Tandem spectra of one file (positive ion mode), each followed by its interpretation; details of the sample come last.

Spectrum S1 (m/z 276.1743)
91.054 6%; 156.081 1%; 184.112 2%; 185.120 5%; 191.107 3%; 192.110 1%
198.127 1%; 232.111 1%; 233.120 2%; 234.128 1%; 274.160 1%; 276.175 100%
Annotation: Ion C20H22N+, likely [M+H]+ of C20H21N; structure open. Eluted at 1104 s.
Fragment ions: 91.054 C7H7+; 156.081 C11H10N+; 184.112 C13H14N+ (C7H8 lost); 185.120 C13H15N+•; 198.127 C14H16N+ (C6H6 lost); 232.111 C17H14N+ (C3H8 lost); 233.120 C17H15N+•; 234.128 C17H16N+ (C3H6 lost); 276.175 C20H22N+ precursor

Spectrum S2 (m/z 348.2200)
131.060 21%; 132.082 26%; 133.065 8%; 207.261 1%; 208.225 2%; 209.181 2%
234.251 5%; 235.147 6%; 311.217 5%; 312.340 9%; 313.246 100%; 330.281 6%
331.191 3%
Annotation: By mass alone: 132.082 C9H10N+, 131.060 C8H7N2+. Formula: undetermined. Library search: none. Eluted at 1112 s.

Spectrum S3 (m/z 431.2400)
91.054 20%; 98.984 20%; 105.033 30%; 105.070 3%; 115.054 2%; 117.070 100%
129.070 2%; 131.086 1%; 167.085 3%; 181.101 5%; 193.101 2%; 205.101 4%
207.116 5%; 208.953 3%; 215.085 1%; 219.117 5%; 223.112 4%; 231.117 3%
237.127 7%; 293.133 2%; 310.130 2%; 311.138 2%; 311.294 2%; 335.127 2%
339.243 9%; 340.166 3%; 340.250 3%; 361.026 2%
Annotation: By mass alone: 117.070 C9H9+, 91.054 C7H7+. Possible markers: 91.054 (benzyl or tropylium). Formula: undetermined. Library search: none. Eluted at 1112 s.

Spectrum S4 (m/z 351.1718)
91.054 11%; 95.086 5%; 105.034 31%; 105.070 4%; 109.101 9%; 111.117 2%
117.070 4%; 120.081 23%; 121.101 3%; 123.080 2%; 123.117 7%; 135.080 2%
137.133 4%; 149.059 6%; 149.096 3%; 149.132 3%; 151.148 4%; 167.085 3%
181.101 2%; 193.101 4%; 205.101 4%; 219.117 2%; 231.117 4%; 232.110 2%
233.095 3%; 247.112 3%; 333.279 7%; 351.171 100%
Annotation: By mass alone: 151.148 C11H19+, 149.132 C11H17+, 137.133 C10H17+, 123.117 C9H15+, 121.101 C9H13+, 120.081 C8H10N+, 117.070 C9H9+, 111.117 C8H15+, 109.101 C8H13+, 105.070 C8H9+, 95.086 C7H11+, 91.054 C7H7+. Possible markers: 120.081 (phenylalanine immonium), 91.054 (benzyl or tropylium). Formula: undetermined. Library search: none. Eluted at 1113 s.

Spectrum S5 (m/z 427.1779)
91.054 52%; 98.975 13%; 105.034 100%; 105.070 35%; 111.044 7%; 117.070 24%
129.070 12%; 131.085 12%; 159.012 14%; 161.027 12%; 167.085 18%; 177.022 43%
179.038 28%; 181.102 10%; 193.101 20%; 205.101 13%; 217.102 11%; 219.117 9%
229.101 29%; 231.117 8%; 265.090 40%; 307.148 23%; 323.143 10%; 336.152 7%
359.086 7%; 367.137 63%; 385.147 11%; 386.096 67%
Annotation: By mass alone: 131.085 C10H11+, 129.070 C10H9+, 117.070 C9H9+, 105.070 C8H9+, 91.054 C7H7+. Possible markers: 91.054 (benzyl or tropylium). Formula: undetermined. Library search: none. Eluted at 1124 s.

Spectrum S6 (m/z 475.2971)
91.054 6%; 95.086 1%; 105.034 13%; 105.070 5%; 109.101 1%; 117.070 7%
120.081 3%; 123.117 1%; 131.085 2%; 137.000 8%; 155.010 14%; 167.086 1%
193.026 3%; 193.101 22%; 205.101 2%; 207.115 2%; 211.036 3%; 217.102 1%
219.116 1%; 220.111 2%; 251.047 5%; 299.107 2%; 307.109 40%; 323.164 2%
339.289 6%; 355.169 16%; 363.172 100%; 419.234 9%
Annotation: Ion C28H44O4P+, likely [M+H]+ of C28H43O4P; structure open. Likely class: Organic phosphoric acids and derivatives. Eluted at 1152 s.
Fragment ions: 91.054 C7H7+; 105.034 C7H5O+; 105.070 C8H9+; 117.070 C9H9+; 137.000 C3H6O4P+; 193.101 C15H13+; 251.047 C12H12O4P+; 307.109 C16H20O4P+; 363.172 C20H28O4P+; 419.234 C24H36O4P+ (C4H8 lost)
Chance of each structure for C28H43O4P [M+H]+: CC(C)(C)CC(C)(C)c1ccc(OP(=O)(O)Oc2ccc(C(C)(C)CC(C)(C)C)cc2)cc1 0.31; bis(2,4-ditert-butylphenyl) hydrogen phosphate, CC(C)(C)c1ccc(OP(=O)(O)Oc2ccc(C(C)(C)C)cc2C(C)(C)C)c(C(C)(C)C)c1 0.17; CC(C)(C)CC(C)(C)c1ccccc1OP(=O)(O)Oc1ccccc1C(C)(C)CC(C)(C)C 0.04; not listed 0.48

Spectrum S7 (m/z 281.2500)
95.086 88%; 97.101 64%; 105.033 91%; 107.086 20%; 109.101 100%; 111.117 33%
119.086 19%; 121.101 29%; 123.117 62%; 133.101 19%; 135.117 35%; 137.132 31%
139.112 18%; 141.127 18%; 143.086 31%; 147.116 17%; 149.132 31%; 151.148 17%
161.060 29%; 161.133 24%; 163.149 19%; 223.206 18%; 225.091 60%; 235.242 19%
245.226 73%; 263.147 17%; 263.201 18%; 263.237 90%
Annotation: By mass alone: 163.149 C12H19+. Formula: undetermined. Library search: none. Eluted at 1178 s.

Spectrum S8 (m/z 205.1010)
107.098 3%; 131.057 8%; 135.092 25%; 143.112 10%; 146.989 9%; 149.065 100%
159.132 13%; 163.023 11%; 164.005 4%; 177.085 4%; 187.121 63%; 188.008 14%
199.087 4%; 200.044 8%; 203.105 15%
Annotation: Ion formula probably C16H13+. May be an in-source fragment. Much of the strong signal is not assigned to this ion. Eluted at 1192 s.

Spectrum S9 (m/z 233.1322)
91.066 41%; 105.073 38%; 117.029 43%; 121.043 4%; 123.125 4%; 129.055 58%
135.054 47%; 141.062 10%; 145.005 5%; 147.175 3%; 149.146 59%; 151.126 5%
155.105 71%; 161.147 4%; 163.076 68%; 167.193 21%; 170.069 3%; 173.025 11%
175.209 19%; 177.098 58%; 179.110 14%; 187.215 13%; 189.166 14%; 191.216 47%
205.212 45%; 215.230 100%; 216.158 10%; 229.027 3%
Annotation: Ion formula C18H17+; adduct and structure open. A better scan would help confirm this. Much of the strong signal is not assigned to this ion. Eluted at 1194 s.

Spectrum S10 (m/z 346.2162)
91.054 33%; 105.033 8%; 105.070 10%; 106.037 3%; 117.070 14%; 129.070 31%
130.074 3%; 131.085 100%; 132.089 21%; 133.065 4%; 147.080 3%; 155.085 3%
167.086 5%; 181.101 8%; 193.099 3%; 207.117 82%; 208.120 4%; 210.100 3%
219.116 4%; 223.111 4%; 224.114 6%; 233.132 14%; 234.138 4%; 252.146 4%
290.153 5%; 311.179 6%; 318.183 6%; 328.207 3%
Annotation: Ion formula probably C24H28NO+. Eluted at 1198 s.
Fragment ions: 91.054 C7H7+; 105.033 C7H5O+; 105.070 C8H9+; 117.070 C9H9+; 129.070 C10H9+; 131.085 C10H11+; 133.065 C9H9O+; 167.086 C13H11+; 181.101 C14H13+; 207.117 C16H15+; 219.116 C17H15+; 223.111 C16H15O+; 233.132 C18H17+; 290.153 C20H20NO+ (C4H8 lost); 311.179 C24H23+ (H2O + NH3 lost)

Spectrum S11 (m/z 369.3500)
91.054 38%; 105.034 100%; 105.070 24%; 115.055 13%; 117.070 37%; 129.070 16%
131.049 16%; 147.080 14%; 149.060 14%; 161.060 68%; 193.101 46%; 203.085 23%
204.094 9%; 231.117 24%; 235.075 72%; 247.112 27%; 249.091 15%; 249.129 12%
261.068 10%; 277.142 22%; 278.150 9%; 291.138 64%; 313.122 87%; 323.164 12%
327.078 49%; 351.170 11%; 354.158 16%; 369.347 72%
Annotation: By mass alone: 129.070 C10H9+, 117.070 C9H9+, 115.055 C9H7+, 105.070 C8H9+, 91.054 C7H7+. Possible markers: 91.054 (benzyl or tropylium). Formula: undetermined. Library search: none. Eluted at 1214 s.

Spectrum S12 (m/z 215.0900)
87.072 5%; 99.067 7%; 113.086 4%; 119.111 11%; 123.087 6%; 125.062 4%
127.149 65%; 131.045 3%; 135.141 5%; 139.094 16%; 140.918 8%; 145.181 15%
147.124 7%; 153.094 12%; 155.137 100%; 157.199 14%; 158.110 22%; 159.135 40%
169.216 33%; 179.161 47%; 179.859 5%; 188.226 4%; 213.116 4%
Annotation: By mass alone: 147.124 C5H15N4O+. Formula: undetermined. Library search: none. Eluted at 1235 s.

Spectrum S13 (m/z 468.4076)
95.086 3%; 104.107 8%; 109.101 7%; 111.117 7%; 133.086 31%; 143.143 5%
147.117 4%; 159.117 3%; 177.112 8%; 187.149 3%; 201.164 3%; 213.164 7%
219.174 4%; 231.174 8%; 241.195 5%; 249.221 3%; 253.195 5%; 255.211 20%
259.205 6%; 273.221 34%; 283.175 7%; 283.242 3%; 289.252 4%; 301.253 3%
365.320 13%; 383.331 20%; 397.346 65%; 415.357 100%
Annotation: By mass alone: 111.117 C8H15+, 109.101 C8H13+, 104.107 C5H14NO+. Formula: undetermined. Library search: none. Eluted at 1239 s.

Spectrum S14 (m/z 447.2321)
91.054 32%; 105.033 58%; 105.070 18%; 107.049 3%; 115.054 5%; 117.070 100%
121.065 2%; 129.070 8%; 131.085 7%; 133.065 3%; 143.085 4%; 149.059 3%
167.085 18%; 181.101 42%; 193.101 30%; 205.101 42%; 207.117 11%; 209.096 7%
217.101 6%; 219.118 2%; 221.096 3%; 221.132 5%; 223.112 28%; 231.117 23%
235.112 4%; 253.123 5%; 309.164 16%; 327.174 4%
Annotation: By mass alone: 131.085 C10H11+, 129.070 C10H9+, 117.070 C9H9+, 105.070 C8H9+, 91.054 C7H7+. Possible markers: 91.054 (benzyl or tropylium). Formula candidates: C32H31O2+, score 0.42. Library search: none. Eluted at 1243 s.

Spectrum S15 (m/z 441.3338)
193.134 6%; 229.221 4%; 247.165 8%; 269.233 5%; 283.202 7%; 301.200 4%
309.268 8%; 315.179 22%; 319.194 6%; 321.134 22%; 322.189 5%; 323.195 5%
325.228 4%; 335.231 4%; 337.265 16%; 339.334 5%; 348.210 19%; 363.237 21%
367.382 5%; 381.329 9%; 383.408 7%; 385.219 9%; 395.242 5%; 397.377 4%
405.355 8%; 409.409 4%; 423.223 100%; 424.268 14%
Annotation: Ion formula probably C27H46NaO3+. This ion alone may not settle the call. Eluted at 1270 s.

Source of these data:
Sample origin: Homo sapiens
Mass spectrometer: LTQ Orbitrap Velos
Material: primary human airway epithelial cells
Extract: MPLEx chloroform/methanol, lipid phase
Method: lipidomics, positive mode, LC-MS/MS, LTQ Orbitrap Velos
Treatment: icMERS-CoV infection
Time: 12 h
Title: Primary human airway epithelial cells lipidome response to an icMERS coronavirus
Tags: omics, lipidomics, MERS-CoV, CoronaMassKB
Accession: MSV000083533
